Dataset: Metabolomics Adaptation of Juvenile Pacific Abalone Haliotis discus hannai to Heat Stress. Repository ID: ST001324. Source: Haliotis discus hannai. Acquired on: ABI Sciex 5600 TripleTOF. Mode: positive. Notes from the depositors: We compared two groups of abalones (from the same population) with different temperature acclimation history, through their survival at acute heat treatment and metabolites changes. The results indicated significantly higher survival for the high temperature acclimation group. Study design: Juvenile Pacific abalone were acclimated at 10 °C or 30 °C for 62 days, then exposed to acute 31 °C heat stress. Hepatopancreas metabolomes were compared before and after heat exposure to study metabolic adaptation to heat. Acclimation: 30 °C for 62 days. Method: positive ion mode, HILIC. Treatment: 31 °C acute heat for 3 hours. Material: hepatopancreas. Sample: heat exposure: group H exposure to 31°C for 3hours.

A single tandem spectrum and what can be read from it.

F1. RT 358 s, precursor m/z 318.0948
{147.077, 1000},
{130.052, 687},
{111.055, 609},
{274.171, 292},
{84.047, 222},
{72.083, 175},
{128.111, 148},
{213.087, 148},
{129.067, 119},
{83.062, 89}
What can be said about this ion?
By mass alone: 83.062 C4H7N2+.
